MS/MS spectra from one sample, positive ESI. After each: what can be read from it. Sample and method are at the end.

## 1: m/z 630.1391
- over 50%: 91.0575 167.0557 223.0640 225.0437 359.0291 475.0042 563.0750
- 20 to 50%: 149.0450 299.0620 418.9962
Reads as siloxane background ion. Estimated probability 0.95. RT 11.1 min.

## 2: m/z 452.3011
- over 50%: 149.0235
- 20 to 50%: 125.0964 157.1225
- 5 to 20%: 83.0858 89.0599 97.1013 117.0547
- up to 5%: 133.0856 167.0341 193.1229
Fragments with one fitting formula: 157.1225 C9H17O2+, 125.0964 C8H13O+, 117.0547 C5H9O3+, 97.1013 C7H13+, 89.0599 C4H9O2+, 83.0858 C6H11+. RT 11.2 min.

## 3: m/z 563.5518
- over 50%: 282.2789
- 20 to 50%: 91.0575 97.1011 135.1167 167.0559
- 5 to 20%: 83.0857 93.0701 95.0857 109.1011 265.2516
Possibly a dimer of the ion at 282.2789. Fragments with one fitting formula: 135.1167 C10H15+, 109.1011 C8H13+, 97.1011 C7H13+, 95.0857 C7H11+, 93.0701 C7H9+, 83.0857 C6H11+. RT 11.2 min.

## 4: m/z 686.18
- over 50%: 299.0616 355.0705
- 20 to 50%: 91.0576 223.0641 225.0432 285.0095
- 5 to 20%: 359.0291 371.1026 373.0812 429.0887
Reads as siloxane background ion. Estimated probability 0.95. RT 11.3 min.

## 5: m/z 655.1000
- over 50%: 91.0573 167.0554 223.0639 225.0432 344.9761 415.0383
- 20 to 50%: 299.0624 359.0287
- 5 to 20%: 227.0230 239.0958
Reads as siloxane background ion. Estimated probability 0.95. RT 11.5 min.

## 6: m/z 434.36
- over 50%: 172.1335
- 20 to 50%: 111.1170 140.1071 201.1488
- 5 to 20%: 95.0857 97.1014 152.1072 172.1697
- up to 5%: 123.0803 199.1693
Fragments with one fitting formula: 172.1697 C10H22NO+, 172.1335 C9H18NO2+, 152.1072 C9H14NO+, 140.1071 C8H14NO+, 111.1170 C8H15+, 97.1014 C7H13+, 95.0857 C7H11+. RT 11.5 min.

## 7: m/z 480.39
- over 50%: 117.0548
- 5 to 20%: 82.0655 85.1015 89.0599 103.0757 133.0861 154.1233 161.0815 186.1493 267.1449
Fragments with one fitting formula: 154.1233 C9H16NO+, 133.0861 C6H13O3+, 117.0548 C5H9O3+, 103.0757 C5H11O2+, 89.0599 C4H9O2+, 85.1015 C6H13+, 82.0655 C5H8N+. RT 11.5 min.

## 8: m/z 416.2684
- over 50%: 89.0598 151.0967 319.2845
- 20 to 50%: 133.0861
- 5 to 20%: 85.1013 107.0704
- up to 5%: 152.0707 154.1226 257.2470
Fragments with one fitting formula: 151.0967 C6H15O4+, 133.0861 C6H13O3+, 107.0704 C4H11O3+, 89.0598 C4H9O2+, 85.1013 C6H13+. RT 11.5 min.

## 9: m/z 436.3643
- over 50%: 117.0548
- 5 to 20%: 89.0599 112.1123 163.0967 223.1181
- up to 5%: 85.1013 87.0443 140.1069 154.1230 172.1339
Fragments with one fitting formula: 163.0967 C7H15O4+, 117.0548 C5H9O3+, 112.1123 C7H14N+, 89.0599 C4H9O2+. RT 11.6 min.

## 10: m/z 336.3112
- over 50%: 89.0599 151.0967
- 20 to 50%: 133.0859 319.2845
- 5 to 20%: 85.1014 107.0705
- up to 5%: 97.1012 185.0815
Fragments with one fitting formula: 151.0967 C6H15O4+, 133.0859 C6H13O3+, 107.0705 C4H11O3+, 89.0599 C4H9O2+, 85.1014 C6H13+. RT 11.6 min.

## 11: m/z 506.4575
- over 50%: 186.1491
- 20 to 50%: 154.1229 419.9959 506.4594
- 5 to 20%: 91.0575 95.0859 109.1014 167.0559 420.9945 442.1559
Fragments with one fitting formula: 154.1229 C9H16NO+, 109.1014 C8H13+, 95.0859 C7H11+. RT 11.6 min.

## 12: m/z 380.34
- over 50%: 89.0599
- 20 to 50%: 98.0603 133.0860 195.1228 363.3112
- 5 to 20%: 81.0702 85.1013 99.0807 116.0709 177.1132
Fragments with one fitting formula: 133.0860 C6H13O3+, 116.0709 C5H10NO2+, 99.0807 C6H11O+, 98.0603 C5H8NO+, 89.0599 C4H9O2+, 85.1013 C6H13+, 81.0702 C6H9+. RT 11.7 min.

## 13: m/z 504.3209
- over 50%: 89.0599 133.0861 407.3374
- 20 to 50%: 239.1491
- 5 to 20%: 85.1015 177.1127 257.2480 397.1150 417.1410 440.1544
Fragments with one fitting formula: 133.0861 C6H13O3+, 89.0599 C4H9O2+, 85.1015 C6H13+. RT 11.8 min.

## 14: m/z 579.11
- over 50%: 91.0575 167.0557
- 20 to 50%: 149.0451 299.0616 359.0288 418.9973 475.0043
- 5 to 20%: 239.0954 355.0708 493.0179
Reads as siloxane background ion. Estimated probability 0.95. RT 11.8 min.

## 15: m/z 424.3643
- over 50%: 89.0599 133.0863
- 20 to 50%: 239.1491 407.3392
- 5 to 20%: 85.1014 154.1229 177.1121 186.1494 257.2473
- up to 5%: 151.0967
Fragments with one fitting formula: 154.1229 C9H16NO+, 133.0863 C6H13O3+, 89.0599 C4H9O2+, 85.1014 C6H13+. RT 11.9 min.

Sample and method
Source given for the study: Coral reef
This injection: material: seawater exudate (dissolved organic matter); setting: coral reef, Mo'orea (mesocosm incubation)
Dataset: IIN - Coral Reef Metabolites Moorea
